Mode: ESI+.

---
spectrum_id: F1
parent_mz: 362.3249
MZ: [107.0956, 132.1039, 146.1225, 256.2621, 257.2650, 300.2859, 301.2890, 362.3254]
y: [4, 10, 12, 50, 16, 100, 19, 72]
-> Ion formula probably C20H44NO4+. A better scan would help confirm this. Some main peaks are unassigned, so the spectrum may be mixed. RT = 5.1 min

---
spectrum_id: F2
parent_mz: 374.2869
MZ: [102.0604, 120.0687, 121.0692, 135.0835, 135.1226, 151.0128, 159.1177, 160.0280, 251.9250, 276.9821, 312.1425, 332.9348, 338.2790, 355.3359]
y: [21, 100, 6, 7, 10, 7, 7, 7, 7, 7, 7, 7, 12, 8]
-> Composition C20H40NO5+; not identified further. A better scan would help confirm this. Some main peaks are unassigned, so the spectrum may be mixed. RT = 5.1 min

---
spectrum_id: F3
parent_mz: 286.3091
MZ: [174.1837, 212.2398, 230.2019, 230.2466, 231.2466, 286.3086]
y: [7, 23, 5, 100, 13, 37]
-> Ion C18H40NO+, likely [M+H]+ of C18H39NO; structure open. A better scan would help confirm this. RT = 5.5 min.
Peaks: 212.2398 = C14H30N+ loss of C4H10O; 230.2466 = C14H32NO+ loss of C4H8; 286.3086 = precursor

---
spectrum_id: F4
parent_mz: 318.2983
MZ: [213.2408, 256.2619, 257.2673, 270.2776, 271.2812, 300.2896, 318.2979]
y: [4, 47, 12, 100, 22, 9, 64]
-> Ion formula probably C18H40NO3+. RT = 5.6 min.
Peaks: 256.2619 = C16H34NO+ loss of C2H6O2; 270.2776 = C17H36NO+ loss of CH4O2; 300.2896 = C18H38NO2+ loss of H2O; 318.2979 = precursor

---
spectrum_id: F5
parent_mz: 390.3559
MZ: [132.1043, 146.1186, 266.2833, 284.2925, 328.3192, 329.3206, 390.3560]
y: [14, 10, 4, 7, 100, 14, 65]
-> Ion C22H48NO4+, likely [M+H]+ of C22H47NO4; structure open. A better scan would help confirm this. RT = 5.6 min.
Possible structures for C22H47NO4 [M+H]+ (probability): CCCCCCCCCCCCCCN(CCOCCO)CCOCCO 0.43; other 0.57
Peaks: 146.1186 = C7H16NO2+; 328.3192 = C20H42NO2+ loss of C2H6O2; 390.3560 = precursor

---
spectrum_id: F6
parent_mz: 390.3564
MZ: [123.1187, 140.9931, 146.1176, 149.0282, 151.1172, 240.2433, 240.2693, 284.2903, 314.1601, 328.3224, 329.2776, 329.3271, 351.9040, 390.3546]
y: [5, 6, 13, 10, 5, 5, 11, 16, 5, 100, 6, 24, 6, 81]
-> Candidate ion formulas, none certain: C22H48NO4+, score 0.43. RT = 5.6 min

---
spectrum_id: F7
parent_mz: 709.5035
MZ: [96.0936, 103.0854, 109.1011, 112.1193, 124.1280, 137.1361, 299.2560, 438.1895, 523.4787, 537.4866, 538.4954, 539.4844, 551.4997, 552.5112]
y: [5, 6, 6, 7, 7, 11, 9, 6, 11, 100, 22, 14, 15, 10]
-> Ion formula probably C37H74O10P+. RT = 5.9 min.
Peaks: 109.1011 = C8H13+; 537.4866 = C34H65O4+

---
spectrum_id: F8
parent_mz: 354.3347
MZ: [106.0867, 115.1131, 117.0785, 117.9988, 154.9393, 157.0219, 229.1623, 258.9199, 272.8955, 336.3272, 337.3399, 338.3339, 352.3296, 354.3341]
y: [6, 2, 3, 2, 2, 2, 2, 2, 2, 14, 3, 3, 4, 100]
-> Ion formula probably C22H44NO2+. A better scan would help confirm this. RT = 5.9 min

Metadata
Source: Bacillus subtilis
MS platform: maXis
This injection: genotype: morphotype S; strain: EA-CB0015
Project: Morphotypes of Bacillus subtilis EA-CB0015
